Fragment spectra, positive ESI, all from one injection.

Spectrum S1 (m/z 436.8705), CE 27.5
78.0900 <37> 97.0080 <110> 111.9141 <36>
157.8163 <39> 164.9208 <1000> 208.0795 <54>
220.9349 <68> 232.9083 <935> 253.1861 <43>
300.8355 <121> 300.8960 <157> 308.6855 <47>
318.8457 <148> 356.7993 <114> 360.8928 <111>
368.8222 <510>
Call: Reads as inorganic or metal-containing ion. The spectrum may be mixed. Eluted at 2072 s.

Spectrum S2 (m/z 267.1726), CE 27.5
57.0708 <49>[C4H9+] 85.0653 <34> 95.0860 <56>[C7H11+ (C5H17O4P lost)]
97.0064 <75> 98.9848 <1000>[H4O4P+ (C12H24 lost)] 109.1016 <52>[C8H13+ (C4H15O4P lost)]
121.1014 <63>[C9H13+ (C3H15O4P lost)] 125.9746 <35> 155.0470 <118>[C4H12O4P+ (C8H16 lost)]
159.0418 <225> 162.0637 <42> 163.1488 <38>
221.1905 <39> 231.1746 <49> 249.1850 <101>
262.8133 <37> 263.7828 <33> 267.1709 <38>[C12H28O4P+ precursor]
Call: Likely Tributyl phosphate, CCCCOP(=O)(OCCCC)OCCCC or a close isomer (C12H27O4P, [M+H]+). Likely class: Organic phosphoric acids and derivatives. The spectrum may be mixed. Eluted at 2072 s.
Possible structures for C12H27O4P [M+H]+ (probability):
0.39 Tributyl phosphate, CCCCOP(=O)(OCCCC)OCCCC
0.04 Triisobutyl phosphate, CC(C)COP(=O)(OCC(C)C)OCC(C)C
0.57 not listed

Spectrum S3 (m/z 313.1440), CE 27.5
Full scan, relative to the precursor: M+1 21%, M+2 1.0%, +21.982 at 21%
59.0500 <40> 90.9774 <32> 91.0549 <1000>[C7H7+]
97.0059 <33> 149.0237 <338>[C8H5O3+ (C11H16O lost)] 159.0211 <21>
164.9207 <63> 166.9165 <20> 167.0341 <22>
191.0704 <59>[C11H11O3+ (C8H10O lost)] 209.0807 <69>[C11H13O4+ (C8H8 lost)] 215.0837 <28>
Call: Likely Benzyl butyl phthalate, CCCCOC(=O)c1ccccc1C(=O)OCc1ccccc1 or a close isomer (C19H20O4, [M+H]+). Likely class: Benzene and substituted derivatives. Eluted at 2073 s.
Possible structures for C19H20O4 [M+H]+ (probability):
0.82 Benzyl butyl phthalate, CCCCOC(=O)c1ccccc1C(=O)OCc1ccccc1
0.18 not listed

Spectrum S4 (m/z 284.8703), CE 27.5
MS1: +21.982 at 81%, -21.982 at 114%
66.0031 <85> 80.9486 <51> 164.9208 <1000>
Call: Reads as inorganic or metal-containing ion. Eluted at 2073 s.

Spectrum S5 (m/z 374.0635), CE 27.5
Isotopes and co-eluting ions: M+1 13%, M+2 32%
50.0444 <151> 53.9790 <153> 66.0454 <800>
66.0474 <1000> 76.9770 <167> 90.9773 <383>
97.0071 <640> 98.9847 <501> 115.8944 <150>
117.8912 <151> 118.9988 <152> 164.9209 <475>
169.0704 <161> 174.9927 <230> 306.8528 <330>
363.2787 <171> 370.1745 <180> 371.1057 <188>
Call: Reads as inorganic or metal-containing ion. A better scan would help confirm this. Eluted at 2073 s.

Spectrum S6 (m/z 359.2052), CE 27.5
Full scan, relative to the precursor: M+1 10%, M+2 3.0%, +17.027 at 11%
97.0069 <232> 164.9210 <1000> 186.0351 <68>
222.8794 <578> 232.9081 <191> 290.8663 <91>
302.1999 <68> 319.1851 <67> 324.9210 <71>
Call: Tentative composition C21H28NO4+. What was isolated is the M+1 isotope of that ion. Eluted at 2074 s.

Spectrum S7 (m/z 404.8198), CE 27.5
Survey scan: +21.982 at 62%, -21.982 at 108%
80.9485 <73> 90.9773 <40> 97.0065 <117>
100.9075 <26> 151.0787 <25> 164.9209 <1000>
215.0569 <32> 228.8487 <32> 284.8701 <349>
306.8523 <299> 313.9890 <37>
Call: Reads as inorganic or metal-containing ion. Eluted at 2074 s.

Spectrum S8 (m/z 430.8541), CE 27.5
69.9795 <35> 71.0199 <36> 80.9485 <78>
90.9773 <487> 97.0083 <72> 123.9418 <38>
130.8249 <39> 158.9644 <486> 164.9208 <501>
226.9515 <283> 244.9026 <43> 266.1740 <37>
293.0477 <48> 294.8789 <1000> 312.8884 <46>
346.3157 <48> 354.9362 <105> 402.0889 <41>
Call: Reads as inorganic or metal-containing ion. The spectrum may be mixed. Eluted at 2074 s.

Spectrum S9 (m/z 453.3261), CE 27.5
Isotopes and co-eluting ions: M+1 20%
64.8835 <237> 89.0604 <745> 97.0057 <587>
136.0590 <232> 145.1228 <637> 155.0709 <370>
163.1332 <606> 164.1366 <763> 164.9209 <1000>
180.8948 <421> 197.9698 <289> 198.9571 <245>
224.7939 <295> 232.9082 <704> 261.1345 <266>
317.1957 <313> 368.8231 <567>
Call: The ion is C22H46NO8+. What was isolated is the M+1 isotope of that ion. Eluted at 2074 s.

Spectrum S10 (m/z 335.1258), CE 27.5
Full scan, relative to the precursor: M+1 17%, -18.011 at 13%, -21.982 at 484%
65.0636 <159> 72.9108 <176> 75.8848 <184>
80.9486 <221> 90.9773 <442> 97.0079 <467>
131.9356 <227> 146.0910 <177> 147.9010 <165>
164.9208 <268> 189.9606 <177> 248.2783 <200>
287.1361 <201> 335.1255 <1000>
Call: The ion is C19H20NaO4+. This ion alone may not settle the call. Some main peaks are unassigned, so the spectrum may be mixed. Eluted at 2074 s.

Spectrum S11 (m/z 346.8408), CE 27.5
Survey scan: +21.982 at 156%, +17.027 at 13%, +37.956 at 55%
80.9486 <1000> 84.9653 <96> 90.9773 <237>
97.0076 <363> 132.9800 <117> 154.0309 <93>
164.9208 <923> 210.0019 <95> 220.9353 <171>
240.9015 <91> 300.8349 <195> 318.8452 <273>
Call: Reads as inorganic or metal-containing ion. Eluted at 2075 s.

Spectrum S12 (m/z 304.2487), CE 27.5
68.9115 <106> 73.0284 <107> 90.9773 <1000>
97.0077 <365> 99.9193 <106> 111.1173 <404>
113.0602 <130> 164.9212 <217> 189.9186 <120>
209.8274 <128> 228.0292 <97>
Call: Tentative composition C16H34NO4+. A better scan would help confirm this. Some main peaks are unassigned, so the spectrum may be mixed. The spectrum may be mixed. Eluted at 2075 s.

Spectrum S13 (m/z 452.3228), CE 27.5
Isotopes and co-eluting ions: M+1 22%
89.0604 <454>[C4H9O2+] 97.0073 <141> 101.0967 <74>[C6H13O+]
107.0707 <115>[C4H11O3+] 145.1226 <646>[C8H17O2+] 155.0705 <573>[C8H11O3+]
157.0862 <124>[C8H13O3+] 163.1332 <1000>[C8H19O3+] 164.9209 <159>
173.0814 <74>[C8H13O4+] 180.8949 <67> 217.1076 <295>[C10H17O5+]
248.8828 <66> 255.1595 <168> 261.1342 <151>
317.1962 <368> 340.8044 <77> 384.7946 <96>
Call: Tentatively Bis[2-(2-butoxyethoxy)ethyl] hexandioate, CCCCOCCOCCOC(=O)CCCCC(=O)OCCOCCOCCCC (C22H42O8, [M+NH4]+). Eluted at 2076 s.
Possible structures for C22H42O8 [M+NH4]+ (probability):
0.69 Bis[2-(2-butoxyethoxy)ethyl] hexandioate, CCCCOCCOCCOC(=O)CCCCC(=O)OCCOCCOCCCC
0.31 not listed

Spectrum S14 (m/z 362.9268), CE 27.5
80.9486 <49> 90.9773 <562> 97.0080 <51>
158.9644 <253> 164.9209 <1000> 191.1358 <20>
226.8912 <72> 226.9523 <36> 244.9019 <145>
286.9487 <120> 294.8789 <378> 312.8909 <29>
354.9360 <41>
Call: Reads as inorganic or metal-containing ion. The spectrum may be mixed. Eluted at 2076 s.

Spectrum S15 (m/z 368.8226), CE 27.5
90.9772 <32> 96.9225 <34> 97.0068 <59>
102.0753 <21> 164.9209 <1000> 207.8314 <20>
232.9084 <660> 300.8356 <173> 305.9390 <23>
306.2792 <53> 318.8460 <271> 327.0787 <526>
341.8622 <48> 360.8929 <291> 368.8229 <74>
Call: Reads as inorganic or metal-containing ion. The spectrum may be mixed. Eluted at 2076 s.

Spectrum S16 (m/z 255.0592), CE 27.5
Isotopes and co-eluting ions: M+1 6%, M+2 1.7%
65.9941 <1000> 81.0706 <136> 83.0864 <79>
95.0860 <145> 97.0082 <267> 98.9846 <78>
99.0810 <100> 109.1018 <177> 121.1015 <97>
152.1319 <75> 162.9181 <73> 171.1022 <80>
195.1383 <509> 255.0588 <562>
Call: Unassigned. Eluted at 2077 s.

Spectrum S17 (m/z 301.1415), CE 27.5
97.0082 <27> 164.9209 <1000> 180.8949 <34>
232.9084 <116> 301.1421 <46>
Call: The ion is C16H22NaO4+. This ion alone may not settle the call. Some main peaks are unassigned, so the spectrum may be mixed. The spectrum may be mixed. Eluted at 2077 s.

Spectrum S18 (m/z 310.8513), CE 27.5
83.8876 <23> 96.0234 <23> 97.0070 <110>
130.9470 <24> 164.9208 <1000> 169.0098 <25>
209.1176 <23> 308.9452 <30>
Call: Reads as inorganic or metal-containing ion. A better scan would help confirm this. Eluted at 2077 s.

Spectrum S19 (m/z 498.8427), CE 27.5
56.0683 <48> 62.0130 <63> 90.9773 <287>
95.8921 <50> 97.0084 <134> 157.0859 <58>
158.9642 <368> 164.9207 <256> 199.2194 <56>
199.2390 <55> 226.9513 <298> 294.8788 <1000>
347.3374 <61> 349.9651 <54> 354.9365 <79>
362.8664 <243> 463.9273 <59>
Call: Reads as inorganic or metal-containing ion. The spectrum may be mixed. Eluted at 2078 s.

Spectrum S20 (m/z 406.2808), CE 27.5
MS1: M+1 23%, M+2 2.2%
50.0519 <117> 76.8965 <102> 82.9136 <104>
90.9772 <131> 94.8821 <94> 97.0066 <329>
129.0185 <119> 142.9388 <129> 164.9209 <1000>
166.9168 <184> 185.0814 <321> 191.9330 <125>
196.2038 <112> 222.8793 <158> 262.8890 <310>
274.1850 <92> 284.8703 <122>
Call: Tentative composition C20H40NO7+. The call may need more than this one scan. Some main peaks are unassigned, so the spectrum may be mixed. Eluted at 2078 s.

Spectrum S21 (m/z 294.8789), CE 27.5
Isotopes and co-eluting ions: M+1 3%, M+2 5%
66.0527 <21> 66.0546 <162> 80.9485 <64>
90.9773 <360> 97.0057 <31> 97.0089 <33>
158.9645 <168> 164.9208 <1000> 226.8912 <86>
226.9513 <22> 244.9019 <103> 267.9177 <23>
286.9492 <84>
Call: Reads as inorganic or metal-containing ion. Eluted at 2078 s.

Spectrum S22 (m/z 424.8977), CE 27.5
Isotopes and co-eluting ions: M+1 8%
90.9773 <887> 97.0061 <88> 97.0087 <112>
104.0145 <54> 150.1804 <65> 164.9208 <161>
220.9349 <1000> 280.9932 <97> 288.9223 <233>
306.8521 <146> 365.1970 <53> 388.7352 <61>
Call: Reads as inorganic or metal-containing ion. A better scan would help confirm this. Eluted at 2079 s.

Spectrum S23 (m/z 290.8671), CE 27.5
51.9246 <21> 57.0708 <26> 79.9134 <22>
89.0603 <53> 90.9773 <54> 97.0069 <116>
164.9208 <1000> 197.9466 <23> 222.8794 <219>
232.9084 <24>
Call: Reads as inorganic or metal-containing ion. Eluted at 2079 s.

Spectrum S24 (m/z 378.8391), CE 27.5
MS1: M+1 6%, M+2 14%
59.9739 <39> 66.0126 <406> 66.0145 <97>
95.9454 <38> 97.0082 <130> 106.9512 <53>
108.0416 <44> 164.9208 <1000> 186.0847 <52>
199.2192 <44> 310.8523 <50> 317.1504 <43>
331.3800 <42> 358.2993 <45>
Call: Reads as inorganic or metal-containing ion. A better scan would help confirm this. Eluted at 2080 s.

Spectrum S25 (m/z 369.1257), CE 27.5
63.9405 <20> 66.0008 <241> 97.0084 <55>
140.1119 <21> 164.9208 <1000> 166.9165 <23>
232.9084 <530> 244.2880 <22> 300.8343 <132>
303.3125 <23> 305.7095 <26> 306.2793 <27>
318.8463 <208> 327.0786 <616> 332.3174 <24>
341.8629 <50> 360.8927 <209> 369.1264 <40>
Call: The ion is C21H22O4P+. A better scan would help confirm this. Some main peaks are unassigned, so the spectrum may be mixed. The spectrum may be mixed. Eluted at 2080 s.

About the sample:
Species: Homo sapiens
Instrument: Thermo Q Exactive Orbitrap
Preparation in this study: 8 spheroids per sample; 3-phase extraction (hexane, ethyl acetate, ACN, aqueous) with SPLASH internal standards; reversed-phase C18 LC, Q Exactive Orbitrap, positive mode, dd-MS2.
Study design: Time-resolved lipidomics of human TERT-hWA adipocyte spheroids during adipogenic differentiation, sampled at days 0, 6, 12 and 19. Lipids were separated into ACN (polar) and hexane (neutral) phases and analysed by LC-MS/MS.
Sample: time: day 6; extract: hexane phase; method: hexane phase; reversed phase C18; positive mode; treatment: adipogenic differentiation cocktail; strain: TERT-hWA; material: Adipocyte spheroids
Study: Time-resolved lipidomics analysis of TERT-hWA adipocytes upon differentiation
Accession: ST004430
